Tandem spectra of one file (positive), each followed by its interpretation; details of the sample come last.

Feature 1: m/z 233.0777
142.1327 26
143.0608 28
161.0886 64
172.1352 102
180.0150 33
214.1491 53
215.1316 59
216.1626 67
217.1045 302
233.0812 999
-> Ion formula C11H14NaO4+; adduct and structure open. Another ion of the same compound would help confirm this. Retention time: 132 s.

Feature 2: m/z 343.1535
105.0350 91 C7H5O+ benzoyl
163.0748 999 C10H11O2+
164.0784 174
181.0515 72 C9H9O4+
183.0592 276
217.0429 61
235.1277 40
-> Likely Di(propylene glycol) dibenzoate, CC(COCC(C)OC(=O)c1ccccc1)OC(=O)c1ccccc1 (C20H22O5, [M+H]+). Retention time: 124 s.
Ranked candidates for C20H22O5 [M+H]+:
  Di(propylene glycol) dibenzoate, CC(COCC(C)OC(=O)c1ccccc1)OC(=O)c1ccccc1, p=0.80
  2-(2-benzoyloxypropoxy)propyl benzoate, CC(COC(=O)c1ccccc1)OCC(C)OC(=O)c1ccccc1, p=0.05
  not listed, p=0.15

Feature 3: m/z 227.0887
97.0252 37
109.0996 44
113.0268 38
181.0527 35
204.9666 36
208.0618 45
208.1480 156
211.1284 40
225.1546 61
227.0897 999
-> Tentative composition C11H15O5+. A better scan would help confirm this. Retention time: 145 s.

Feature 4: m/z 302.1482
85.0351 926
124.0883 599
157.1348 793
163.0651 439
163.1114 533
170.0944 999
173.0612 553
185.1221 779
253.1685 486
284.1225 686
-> Tentative composition C16H20N3O3+. A better scan would help confirm this. Retention time: 136 s.

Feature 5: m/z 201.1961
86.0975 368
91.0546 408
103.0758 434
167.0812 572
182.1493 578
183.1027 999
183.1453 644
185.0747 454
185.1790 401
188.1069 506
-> Ion formula C11H25N2O+; adduct and structure open. A better scan would help confirm this. Retention time: 144 s.

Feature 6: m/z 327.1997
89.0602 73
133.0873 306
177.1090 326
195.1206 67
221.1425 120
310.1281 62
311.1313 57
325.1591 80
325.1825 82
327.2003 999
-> Ion formula C14H31O8+; adduct and structure open. Retention time: 138 s.

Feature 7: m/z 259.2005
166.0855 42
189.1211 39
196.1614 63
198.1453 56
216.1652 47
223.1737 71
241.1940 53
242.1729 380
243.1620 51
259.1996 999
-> Tentative composition C13H27N2O3+. Retention time: 138 s.

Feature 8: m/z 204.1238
121.0619 126
123.0795 143 C8H11O+ loss of CH7NO3
139.0791 182
159.0984 220
169.0804 126
175.0959 169 C8H15O4+ loss of CH3N
185.0807 140
186.1104 155
187.0982 999 C9H15O4+ loss of NH3
204.1249 395 precursor
-> Ion C9H18NO4+, likely [M+NH4]+ of C9H14O4; structure open. A better scan would help confirm this. Retention time: 146 s.
Ranked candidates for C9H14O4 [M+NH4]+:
  5-(2-Methylpropyl)tetrahydro-2-oxo-3-furancarboxylic acid, CC(C)CC1CC(C(=O)O)C(=O)O1, p=0.11
  5-Butyltetrahydro-2-oxo-3-furancarboxylic acid, CCCCC1CC(C(=O)O)C(=O)O1, p=0.04
  3-(Carboxymethyl)-2,2-dimethylcyclobutanecarboxylic acid, CC1(C)C(CC(=O)O)CC1C(=O)O, p=0.03
  4-butyl-5-oxooxolane-2-carboxylic acid, CCCCC1CC(C(=O)O)OC1=O, p=0.03
  not listed, p=0.79

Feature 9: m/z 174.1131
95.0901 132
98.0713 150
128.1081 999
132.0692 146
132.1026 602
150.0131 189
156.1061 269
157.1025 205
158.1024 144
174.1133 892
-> Ion formula C8H16NO3+; adduct and structure open. A better scan would help confirm this. Retention time: 145 s.

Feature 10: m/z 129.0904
83.0876 341
87.0756 120
111.0548 48
111.0814 726 C7H11O+ loss of H2O
129.0924 999 precursor
-> Ion C7H13O2+, likely [M+H]+ of C7H12O2; structure open. Class: Lactones. A better scan would help confirm this. Retention time: 129 s.
Ranked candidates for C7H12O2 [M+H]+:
  5-propyloxolan-2-one, CCCC1CCC(=O)O1, p=0.15
  CC1CCC(=O)OC1C, p=0.05
  3-Methyl-2-hexenoic acid, CCCC(C)=CC(=O)O, p=0.03
  not listed, p=0.77

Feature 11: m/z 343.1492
105.0321 273 C7H5O+ benzoyl
163.0368 69
163.0757 999 C10H11O2+
164.0815 115
172.0554 70
183.0290 133 C8H7O5+
183.0602 425
186.1210 42
217.0338 48
219.0530 68
-> Likely Di(propylene glycol) dibenzoate, CC(COCC(C)OC(=O)c1ccccc1)OC(=O)c1ccccc1 (C20H22O5, [M+H]+). A better scan would help confirm this. Retention time: 126 s.
Ranked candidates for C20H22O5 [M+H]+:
  Di(propylene glycol) dibenzoate, CC(COCC(C)OC(=O)c1ccccc1)OC(=O)c1ccccc1, p=0.76
  2-(2-benzoyloxypropoxy)propyl benzoate, CC(COC(=O)c1ccccc1)OCC(C)OC(=O)c1ccccc1, p=0.04
  not listed, p=0.20

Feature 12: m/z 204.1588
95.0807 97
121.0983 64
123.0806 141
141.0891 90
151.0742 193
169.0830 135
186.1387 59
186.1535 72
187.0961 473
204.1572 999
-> Tentative composition C10H22NO3+. Retention time: 134 s.

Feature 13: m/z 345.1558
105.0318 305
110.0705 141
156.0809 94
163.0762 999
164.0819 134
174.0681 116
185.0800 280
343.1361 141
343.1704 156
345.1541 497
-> Formula candidates: C17H21N4O4+ 0.19. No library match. Retention time: 132 s.

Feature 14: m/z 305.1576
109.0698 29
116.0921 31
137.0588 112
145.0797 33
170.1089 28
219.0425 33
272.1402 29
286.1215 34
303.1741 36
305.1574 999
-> Tentative composition C12H26NaO7+. Another ion of the same compound would help confirm this. Retention time: 128 s.

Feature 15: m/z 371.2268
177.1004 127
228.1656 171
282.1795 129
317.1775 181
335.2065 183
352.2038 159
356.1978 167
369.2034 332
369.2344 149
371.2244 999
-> Ion formula C16H35O9+; adduct and structure open. A better scan would help confirm this. Some main peaks are unassigned, so the spectrum may be mixed. Retention time: 148 s.

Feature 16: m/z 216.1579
87.0061 30 C3H3O3+
105.0341 43 C7H5O+
130.1191 40
133.0616 29
172.1337 43 C9H18NO2+ loss of C2H4O
180.1094 31
198.1486 406 C11H20NO2+ loss of H2O
199.0960 31
199.1579 63
216.1569 999
-> Ion C11H22NO3+, likely [M+H]+ of C11H21NO3; structure open. Retention time: 135 s.

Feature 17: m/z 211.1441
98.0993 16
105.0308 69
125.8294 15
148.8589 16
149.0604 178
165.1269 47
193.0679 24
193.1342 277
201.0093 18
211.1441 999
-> Ion formula C11H19N2O2+; adduct and structure open. A better scan would help confirm this. Retention time: 131 s.

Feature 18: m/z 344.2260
105.0329 130 C7H5O+
110.0720 70
133.0851 114 C6H13O3+
163.0751 571 C10H11O2+
164.0812 64
185.0746 59
221.1387 52
327.1998 999 C14H31O8+ loss of NH3
328.2020 112
344.2214 179
-> Likely heptaethylene glycol, OCCOCCOCCOCCOCCOCCOCCO (C14H30O8, [M+NH4]+). Retention time: 138 s.
Ranked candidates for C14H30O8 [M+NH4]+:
  heptaethylene glycol, OCCOCCOCCOCCOCCOCCOCCO, p=0.86
  not listed, p=0.14

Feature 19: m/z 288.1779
156.1035 82 C8H14NO2+
170.0564 80
224.1599 217
242.1734 995 C13H24NO3+ loss of CH2O2
243.1766 139
244.1287 92
252.1328 104
252.1593 100 C14H22NO3+ loss of 2 H2O
271.1322 80
288.1799 999 precursor
-> Ion C14H26NO5+, likely [M+H]+ of C14H25NO5; structure open. A better scan would help confirm this. Retention time: 138 s.

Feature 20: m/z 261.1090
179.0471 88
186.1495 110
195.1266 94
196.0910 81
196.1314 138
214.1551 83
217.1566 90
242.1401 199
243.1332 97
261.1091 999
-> Tentative composition C13H18NaO4+. Another ion of the same compound would help confirm this. Retention time: 130 s.

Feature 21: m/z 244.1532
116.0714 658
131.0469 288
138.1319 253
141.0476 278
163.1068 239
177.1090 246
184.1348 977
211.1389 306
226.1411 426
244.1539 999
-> Tentative composition C12H22NO4+. Retention time: 136 s.

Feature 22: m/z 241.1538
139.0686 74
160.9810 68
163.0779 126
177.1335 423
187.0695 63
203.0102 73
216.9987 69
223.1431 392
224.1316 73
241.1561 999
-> Tentative composition C12H21N2O3+. Retention time: 127 s.

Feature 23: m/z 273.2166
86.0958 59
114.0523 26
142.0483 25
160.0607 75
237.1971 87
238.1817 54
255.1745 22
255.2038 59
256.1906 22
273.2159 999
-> Losses from the precursor: NH3 to 256.1906, H2O + NH3 to 238.1817, 2 H2O to 237.1971. Low-mass fragments fit 86.0958 C5H12N+. Formula: undetermined. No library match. Retention time: 147 s.

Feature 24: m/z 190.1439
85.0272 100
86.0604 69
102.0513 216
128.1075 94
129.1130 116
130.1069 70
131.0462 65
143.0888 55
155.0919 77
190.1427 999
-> Tentative composition C9H20NO3+. A better scan would help confirm this. Retention time: 141 s.

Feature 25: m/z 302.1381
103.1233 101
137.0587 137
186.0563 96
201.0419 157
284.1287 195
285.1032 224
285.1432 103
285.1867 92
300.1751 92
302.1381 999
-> Tentative composition C17H20NO4+. Retention time: 132 s.

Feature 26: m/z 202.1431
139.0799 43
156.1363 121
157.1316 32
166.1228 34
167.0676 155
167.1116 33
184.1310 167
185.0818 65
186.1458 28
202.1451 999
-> Tentative composition C10H20NO3+. Retention time: 124 s.

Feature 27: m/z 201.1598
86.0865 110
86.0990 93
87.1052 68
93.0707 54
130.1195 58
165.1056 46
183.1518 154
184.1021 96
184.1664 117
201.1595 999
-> Tentative composition C10H21N2O2+. The call may need more than this one scan. Retention time: 142 s.

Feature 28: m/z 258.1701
198.1499 999 C11H20NO2+ loss of C2H4O2
199.1502 99
216.1644 236
229.0562 40
240.1577 355 C13H22NO3+ loss of H2O
241.1691 67
242.1838 70
258.1718 516 precursor
-> Ion C13H24NO4+, likely [M+H]+ of C13H23NO4; structure open. Retention time: 148 s.

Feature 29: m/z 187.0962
95.0868 244 C7H11+ loss of C2H4O4
123.0524 49
123.0806 292 C8H11O+ loss of CH2O2 + H2O
124.0880 57
141.0916 246 C8H13O2+ loss of CH2O2
144.1391 267
151.0739 122 C9H11O2+ loss of 2 H2O
159.0968 92
169.0875 370 C9H13O3+ loss of H2O
187.0951 999 precursor
-> Ion C9H15O4+, likely [M+H]+ of C9H14O4; structure open. Retention time: 145 s.

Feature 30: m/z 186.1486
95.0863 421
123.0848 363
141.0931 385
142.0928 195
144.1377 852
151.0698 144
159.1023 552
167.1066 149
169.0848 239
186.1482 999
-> Ion C10H20NO2+, likely [M+H]+ of C10H19NO2; structure open. Retention time: 144 s.

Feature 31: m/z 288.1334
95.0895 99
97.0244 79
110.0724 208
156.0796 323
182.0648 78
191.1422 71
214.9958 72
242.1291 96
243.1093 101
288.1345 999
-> Ion formula C15H18N3O3+; adduct and structure open. A better scan would help confirm this. Retention time: 122 s.

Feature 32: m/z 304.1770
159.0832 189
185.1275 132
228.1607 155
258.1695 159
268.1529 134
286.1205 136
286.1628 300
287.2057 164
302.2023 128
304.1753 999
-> Tentative composition C14H26NO6+. The call may need more than this one scan. Retention time: 140 s.

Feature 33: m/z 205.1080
95.0895 116
123.0811 194 C8H11O+ loss of CH6O4
123.1089 78
169.0860 244 C9H13O3+ loss of 2 H2O
170.0491 87
179.0104 74
187.0978 999 C9H15O4+ loss of H2O
187.1502 78
188.0969 94
205.1098 238
-> Ion C9H17O5+, likely [M+H]+ of C9H16O5; structure open. A better scan would help confirm this. Retention time: 120 s.

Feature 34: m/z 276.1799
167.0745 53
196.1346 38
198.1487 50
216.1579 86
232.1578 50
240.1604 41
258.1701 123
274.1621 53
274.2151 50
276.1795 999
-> Tentative composition C13H26NO5+. A better scan would help confirm this. Retention time: 147 s.

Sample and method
Organism: Homo sapiens
Mass spectrometer: maXis
Sample: clinical group: deceased; method: reverse phase C18, positive ESI, maXis II; material: skin swab; extract: 80% methanol; treatment: decomposition of donor body outdoors
Data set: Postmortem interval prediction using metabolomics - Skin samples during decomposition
